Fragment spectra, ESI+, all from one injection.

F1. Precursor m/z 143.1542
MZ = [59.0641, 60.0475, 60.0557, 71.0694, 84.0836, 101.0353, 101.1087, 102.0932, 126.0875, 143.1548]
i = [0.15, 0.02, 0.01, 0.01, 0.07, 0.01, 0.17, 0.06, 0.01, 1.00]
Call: Ion formula probably C8H19N2+. The call may need more than this one scan. It comes off at 278 s.

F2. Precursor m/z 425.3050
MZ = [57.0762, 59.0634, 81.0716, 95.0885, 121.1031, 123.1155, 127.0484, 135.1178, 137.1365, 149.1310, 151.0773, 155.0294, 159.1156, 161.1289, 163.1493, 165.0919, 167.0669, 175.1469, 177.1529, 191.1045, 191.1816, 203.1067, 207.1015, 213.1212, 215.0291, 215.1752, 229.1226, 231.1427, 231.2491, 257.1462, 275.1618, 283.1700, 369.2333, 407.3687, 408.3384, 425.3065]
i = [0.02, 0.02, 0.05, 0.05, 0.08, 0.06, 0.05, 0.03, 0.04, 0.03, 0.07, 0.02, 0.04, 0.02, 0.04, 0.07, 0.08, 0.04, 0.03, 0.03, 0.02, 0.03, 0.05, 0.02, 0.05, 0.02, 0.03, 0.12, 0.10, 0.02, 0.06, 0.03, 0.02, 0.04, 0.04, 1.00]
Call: Ion formula probably C28H41O3+. It comes off at 278 s.

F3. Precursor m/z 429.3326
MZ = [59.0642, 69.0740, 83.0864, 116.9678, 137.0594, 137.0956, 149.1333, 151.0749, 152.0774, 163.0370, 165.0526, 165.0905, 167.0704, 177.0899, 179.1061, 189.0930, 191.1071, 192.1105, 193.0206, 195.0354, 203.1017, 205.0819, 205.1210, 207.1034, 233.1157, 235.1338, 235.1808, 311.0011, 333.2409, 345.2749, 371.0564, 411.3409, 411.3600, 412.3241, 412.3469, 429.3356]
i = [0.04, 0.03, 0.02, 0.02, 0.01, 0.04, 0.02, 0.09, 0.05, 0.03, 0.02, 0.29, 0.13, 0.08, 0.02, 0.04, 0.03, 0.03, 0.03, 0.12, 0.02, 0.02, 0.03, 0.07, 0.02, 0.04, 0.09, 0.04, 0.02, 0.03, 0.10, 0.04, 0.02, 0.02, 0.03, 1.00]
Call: Small ions: 149.1333 C11H17+, 83.0864 C6H11+. Formula: undetermined. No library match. It comes off at 278 s.

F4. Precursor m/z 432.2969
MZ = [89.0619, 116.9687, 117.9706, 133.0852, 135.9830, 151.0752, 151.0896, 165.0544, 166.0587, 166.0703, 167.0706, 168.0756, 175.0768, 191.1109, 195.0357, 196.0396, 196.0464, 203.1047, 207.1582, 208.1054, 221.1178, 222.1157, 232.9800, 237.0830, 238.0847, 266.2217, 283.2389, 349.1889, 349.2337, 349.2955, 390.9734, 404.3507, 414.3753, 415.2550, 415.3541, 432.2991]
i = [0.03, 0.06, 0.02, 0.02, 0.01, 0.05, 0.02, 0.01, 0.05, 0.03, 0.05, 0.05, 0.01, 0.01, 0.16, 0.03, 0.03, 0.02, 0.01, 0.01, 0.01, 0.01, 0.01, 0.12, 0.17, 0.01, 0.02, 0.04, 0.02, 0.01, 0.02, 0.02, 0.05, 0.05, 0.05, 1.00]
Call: Ion formula probably C22H42NO7+. The call may need more than this one scan. It comes off at 279 s.

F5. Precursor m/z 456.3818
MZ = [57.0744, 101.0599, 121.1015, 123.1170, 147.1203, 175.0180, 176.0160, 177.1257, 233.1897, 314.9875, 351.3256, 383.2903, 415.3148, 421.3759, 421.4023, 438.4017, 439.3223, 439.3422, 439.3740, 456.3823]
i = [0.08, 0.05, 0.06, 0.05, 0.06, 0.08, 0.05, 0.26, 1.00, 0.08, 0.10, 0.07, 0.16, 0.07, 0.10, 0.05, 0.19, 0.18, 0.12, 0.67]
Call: Small ions: 123.1170 C9H15+, 121.1015 C9H13+. Formula: undetermined. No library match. It comes off at 279 s.

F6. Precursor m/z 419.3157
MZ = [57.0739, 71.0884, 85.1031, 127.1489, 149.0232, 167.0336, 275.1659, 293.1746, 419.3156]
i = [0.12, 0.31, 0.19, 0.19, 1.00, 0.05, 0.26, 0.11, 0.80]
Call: Likely Diisononyl phthalate, CC(C)CCCCCCOC(=O)c1ccccc1C(=O)OCCCCCCC(C)C or a close isomer (C26H42O4, [M+H]+). Class: Benzene and substituted derivatives. Confidence 0.88. It comes off at 280 s.
Peak formulas, by exact mass: 127.1489: C9H19+ | 149.0232: C8H5O3+ | 167.0336: C8H7O4+ | 275.1659: C17H23O3+ (loss of C9H20O) | 293.1746: C17H25O4+ (loss of C9H18) | 419.3156: C26H43O4+ precursor
Possible structures for C26H42O4 [M+H]+ (probability): Diisononyl phthalate, CC(C)CCCCCCOC(=O)c1ccccc1C(=O)OCCCCCCC(C)C, p=0.42 | Bis(3,5,5-trimethylhexyl) phthalate, CC(CCOC(=O)c1ccccc1C(=O)OCCC(C)CC(C)(C)C)CC(C)(C)C, p=0.08 | not listed, p=0.50

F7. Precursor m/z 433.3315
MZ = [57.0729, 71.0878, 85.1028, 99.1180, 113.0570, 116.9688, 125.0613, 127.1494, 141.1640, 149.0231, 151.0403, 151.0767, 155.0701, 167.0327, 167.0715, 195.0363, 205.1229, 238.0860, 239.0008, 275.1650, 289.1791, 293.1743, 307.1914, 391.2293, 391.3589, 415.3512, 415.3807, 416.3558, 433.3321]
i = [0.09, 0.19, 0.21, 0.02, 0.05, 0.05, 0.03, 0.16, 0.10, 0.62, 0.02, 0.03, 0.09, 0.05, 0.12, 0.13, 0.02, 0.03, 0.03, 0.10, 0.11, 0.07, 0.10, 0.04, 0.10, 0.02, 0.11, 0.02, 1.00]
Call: Likely formula C27H44O4 ([M+H]+, ion C27H45O4+). A better scan would help confirm this. Confidence 0.89. It comes off at 281 s.
Peak formulas, by exact mass: 127.1494: C9H19+ | 141.1640: C10H21+ | 149.0231: C8H5O3+ | 151.0767: C9H11O2+ | 155.0701: C8H11O3+ | 167.0715: C9H11O3+ | 275.1650: C17H23O3+ (loss of C10H22O) | 289.1791: C18H25O3+ (loss of C9H20O) | 293.1743: C17H25O4+ (loss of C10H20) | 307.1914: C18H27O4+ (loss of C9H18) | 433.3321: C27H45O4+ precursor

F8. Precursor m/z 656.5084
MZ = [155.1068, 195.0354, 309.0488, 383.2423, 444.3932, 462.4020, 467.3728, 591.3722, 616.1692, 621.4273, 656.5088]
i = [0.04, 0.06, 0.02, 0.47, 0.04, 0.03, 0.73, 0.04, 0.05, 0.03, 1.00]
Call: Ion formula probably C37H70NO8+. It comes off at 281 s.
Peak formulas, by exact mass: 155.1068: C9H15O2+ | 383.2423: C21H35O6+ | 467.3728: C28H51O5+ (loss of C9H19NO3) | 656.5088: C37H70NO8+ precursor

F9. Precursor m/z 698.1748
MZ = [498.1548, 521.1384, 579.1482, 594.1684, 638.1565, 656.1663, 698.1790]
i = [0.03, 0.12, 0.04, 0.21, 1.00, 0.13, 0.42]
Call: Mass differences fit C2H2O to 656.1663, C2H4O2 to 638.1565. Formula: undetermined. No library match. It comes off at 282 s.

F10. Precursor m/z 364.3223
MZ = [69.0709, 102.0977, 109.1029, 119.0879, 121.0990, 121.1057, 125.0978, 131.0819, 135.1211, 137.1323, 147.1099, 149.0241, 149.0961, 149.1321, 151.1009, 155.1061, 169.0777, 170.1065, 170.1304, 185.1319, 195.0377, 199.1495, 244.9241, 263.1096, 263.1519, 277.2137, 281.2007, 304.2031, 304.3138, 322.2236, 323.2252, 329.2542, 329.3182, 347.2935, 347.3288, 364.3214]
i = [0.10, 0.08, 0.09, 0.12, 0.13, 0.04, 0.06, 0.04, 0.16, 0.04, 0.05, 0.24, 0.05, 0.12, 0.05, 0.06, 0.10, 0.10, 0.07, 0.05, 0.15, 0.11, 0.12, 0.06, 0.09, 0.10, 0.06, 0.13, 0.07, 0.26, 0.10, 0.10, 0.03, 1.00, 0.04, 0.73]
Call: Ion formula probably C23H42NO2+. It comes off at 283 s.

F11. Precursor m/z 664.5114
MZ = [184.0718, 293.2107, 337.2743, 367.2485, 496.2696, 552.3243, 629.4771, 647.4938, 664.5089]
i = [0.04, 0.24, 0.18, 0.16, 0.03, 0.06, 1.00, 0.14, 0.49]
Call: Mass differences fit H2O + NH3 to 629.4771. Formula candidates: C39H70NO7+ (score 0.11, explains 52%). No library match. It comes off at 284 s.

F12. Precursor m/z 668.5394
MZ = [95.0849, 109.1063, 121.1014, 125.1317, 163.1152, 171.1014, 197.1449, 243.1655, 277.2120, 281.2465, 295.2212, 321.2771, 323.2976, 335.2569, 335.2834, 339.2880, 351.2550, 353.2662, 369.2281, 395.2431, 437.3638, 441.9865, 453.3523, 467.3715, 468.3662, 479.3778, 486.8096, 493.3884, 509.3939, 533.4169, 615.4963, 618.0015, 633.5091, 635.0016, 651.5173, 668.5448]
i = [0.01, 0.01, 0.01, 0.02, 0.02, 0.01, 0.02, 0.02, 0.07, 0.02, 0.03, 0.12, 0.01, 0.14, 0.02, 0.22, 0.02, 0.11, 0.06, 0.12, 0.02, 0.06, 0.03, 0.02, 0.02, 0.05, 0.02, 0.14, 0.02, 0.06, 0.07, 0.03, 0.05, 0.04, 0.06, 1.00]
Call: Small ions: 121.1014 C9H13+, 95.0849 C7H11+. Formula: undetermined. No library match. It comes off at 285 s.

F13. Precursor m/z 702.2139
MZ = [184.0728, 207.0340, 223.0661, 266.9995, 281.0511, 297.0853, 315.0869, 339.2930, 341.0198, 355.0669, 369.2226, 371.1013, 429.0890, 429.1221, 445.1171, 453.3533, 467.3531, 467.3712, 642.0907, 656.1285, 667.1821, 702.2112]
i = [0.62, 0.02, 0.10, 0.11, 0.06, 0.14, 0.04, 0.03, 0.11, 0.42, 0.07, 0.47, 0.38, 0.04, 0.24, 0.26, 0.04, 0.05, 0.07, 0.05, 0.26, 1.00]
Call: Likely siloxane background ion. Confidence 0.95. It comes off at 285 s.

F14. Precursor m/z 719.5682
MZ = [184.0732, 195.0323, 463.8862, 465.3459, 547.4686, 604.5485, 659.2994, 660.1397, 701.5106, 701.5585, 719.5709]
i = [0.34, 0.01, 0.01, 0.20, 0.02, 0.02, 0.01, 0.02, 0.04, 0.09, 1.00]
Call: Likely formula C39H79N2O7P ([M+H]+, ion C39H80N2O7P+). Confidence 0.90. It comes off at 285 s.
Peak formulas, by exact mass: 184.0732: C5H15NO4P+ | 465.3459: C23H50N2O5P+ | 701.5585: C39H78N2O6P+ (loss of H2O) | 719.5709: C39H80N2O7P+ precursor

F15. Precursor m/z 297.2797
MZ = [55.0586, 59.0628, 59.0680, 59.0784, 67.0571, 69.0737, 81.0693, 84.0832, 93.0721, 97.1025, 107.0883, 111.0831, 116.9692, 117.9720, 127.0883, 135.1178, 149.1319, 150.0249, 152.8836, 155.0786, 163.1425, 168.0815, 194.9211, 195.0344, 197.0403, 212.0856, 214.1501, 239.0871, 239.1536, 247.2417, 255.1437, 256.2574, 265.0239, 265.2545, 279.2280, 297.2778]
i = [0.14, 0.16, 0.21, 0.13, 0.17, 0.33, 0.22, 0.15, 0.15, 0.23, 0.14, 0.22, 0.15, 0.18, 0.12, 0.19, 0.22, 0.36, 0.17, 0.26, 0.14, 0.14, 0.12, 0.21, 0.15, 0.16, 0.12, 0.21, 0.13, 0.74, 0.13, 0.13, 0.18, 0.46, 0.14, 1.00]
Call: Probably FA 18:1 methyl ester, C19H36O2, as [M+H]+. It comes off at 285 s.

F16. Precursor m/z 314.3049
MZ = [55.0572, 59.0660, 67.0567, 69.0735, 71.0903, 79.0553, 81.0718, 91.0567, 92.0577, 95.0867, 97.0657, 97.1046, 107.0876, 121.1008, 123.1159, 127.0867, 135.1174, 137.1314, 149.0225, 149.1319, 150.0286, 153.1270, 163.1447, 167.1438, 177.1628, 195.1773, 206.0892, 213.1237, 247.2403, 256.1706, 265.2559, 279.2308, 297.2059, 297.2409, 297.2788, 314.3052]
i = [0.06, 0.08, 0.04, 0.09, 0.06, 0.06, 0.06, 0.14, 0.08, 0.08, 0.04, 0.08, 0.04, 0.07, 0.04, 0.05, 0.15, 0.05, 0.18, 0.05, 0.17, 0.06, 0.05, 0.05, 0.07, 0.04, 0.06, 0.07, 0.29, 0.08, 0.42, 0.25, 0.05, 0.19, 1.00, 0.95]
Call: Ion formula probably C19H40NO2+. Another ion of the same compound would help confirm this. It comes off at 286 s.

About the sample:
Species: Homo sapiens
Study design: Lipidomics of subcutaneous white adipose tissue biopsies from patients carrying different hormone-sensitive lipase (HSL) variants. The design compares wild type, heterozygous and knockout HSL carriers.
Material: white subcutaneous adipose tissue
Method: QTOF positive mode
Project: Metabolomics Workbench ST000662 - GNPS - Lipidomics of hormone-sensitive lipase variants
